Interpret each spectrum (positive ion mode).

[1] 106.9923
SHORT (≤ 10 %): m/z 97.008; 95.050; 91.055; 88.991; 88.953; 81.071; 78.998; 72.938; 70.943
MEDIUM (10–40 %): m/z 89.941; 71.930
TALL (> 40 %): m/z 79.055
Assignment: Unknown. Observed at 15 s.

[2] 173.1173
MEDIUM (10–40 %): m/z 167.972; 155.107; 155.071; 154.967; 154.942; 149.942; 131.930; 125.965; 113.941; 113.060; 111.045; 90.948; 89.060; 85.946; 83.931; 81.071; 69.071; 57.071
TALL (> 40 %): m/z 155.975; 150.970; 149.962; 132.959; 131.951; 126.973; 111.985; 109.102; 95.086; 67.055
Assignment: Likely formula C9H16O3 ([M+H]+, ion C9H17O3+). Much of the strong signal is not assigned to this ion. Observed at 15 s.

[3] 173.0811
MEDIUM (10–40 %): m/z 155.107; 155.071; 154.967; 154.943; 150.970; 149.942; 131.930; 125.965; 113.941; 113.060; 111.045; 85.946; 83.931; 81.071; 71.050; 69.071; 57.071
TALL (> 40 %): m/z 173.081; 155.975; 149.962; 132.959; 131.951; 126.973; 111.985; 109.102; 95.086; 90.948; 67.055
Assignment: Ion formula probably C8H13O4+. Possibly formed in the source. Much of the strong signal is not assigned to this ion. Observed at 16 s.

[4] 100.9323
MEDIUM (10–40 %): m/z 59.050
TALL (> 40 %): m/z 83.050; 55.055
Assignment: Unassigned. Observed at 16 s.

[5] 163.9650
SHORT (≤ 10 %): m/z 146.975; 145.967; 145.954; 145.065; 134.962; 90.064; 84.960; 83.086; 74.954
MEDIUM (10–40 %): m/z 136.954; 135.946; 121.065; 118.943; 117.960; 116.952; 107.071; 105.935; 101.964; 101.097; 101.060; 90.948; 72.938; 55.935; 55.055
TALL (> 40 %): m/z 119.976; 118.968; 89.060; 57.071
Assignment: Reads as inorganic or metal-containing ion. Observed at 16 s.

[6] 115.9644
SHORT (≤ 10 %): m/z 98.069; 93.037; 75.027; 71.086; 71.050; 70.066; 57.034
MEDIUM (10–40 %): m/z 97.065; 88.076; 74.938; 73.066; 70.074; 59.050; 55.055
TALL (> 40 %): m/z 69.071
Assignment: No confident match or formula. Observed at 16 s.

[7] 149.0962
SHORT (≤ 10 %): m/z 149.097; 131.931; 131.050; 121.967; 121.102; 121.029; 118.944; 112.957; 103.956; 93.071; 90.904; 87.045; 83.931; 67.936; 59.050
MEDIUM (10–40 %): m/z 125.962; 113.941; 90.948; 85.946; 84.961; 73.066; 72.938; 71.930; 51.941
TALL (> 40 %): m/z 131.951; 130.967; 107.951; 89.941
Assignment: Ion formula probably C10H13O+. Another ion of the same compound would help confirm this. Much of the strong signal is not assigned to this ion. Observed at 16 s.

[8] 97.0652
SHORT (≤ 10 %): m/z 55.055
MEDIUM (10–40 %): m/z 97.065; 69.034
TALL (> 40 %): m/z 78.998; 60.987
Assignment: Ion formula C6H9O+; adduct and structure open. Another ion of the same compound would help confirm this. Observed at 17 s.

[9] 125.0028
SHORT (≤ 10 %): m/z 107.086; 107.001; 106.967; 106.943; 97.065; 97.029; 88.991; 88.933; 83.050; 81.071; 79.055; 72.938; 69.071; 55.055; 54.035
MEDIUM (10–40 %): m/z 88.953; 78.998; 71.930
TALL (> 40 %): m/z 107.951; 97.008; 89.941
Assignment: Neutral losses: CO to 97.008, CH2O2 to 78.998. Observed at 17 s.

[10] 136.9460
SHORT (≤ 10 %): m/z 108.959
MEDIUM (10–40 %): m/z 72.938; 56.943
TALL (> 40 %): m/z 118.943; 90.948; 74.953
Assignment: Reads as inorganic or metal-containing ion. Observed at 17 s.

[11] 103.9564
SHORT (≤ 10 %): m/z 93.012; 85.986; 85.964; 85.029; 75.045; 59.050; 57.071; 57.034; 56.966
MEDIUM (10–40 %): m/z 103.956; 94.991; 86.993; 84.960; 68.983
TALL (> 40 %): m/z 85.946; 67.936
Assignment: Probably not a sample metabolite as such: chromium adduct ion, CrH4O3+. Observed at 21 s.

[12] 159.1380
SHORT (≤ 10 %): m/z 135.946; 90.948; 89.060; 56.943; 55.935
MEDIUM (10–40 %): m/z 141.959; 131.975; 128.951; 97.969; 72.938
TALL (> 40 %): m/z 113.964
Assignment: Likely formula C9H18O2 ([M+H]+, ion C9H19O2+). Much of the strong signal is not assigned to this ion. Observed at 22 s.

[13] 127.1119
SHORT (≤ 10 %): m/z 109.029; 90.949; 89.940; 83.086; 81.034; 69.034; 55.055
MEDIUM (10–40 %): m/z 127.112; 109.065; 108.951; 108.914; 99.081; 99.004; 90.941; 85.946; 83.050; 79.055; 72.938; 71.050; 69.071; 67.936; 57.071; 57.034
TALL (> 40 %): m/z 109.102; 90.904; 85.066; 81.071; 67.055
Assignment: Likely formula C8H14O ([M+H]+, ion C8H15O+). Observed at 22 s.
Fragment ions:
- m/z 55.055 C4H7+
- m/z 57.034 C3H5O+
- m/z 57.071 C4H9+
- m/z 67.055 C5H7+
- m/z 69.034 C4H5O+
- m/z 69.071 C5H9+
- m/z 71.050 C4H7O+
- m/z 79.055 C6H7+
- m/z 81.071 C6H9+
- m/z 83.050 C5H7O+
- m/z 83.086 C6H11+
- m/z 85.066 C5H9O+
- m/z 99.081 C6H11O+
- m/z 109.102 C8H13+
- m/z 127.112 C8H15O+ (precursor)

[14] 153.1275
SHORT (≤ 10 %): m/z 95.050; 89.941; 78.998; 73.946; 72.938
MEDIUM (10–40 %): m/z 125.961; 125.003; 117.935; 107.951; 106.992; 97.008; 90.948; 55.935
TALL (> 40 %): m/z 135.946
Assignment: Ion formula probably C10H17O+. The call may need more than this one scan. Much of the strong signal is not assigned to this ion. Observed at 25 s.

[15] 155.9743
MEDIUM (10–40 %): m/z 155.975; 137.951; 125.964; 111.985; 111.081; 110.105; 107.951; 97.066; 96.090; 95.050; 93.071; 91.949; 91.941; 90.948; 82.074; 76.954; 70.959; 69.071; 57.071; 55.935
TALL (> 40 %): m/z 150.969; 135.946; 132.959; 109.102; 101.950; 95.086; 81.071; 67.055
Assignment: Neutral losses: CH2O to 125.964, CO2 to 111.985. Observed at 25 s.

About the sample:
Source given for the study: C57BL/6
Mass spectrometer: Q-Exactive
Study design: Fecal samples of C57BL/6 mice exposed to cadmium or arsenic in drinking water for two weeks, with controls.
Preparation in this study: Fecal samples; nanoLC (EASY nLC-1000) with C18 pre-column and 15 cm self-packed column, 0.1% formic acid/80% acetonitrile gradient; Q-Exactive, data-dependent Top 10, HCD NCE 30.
This injection: method: nanoLC Q-Exactive positive DDA
Data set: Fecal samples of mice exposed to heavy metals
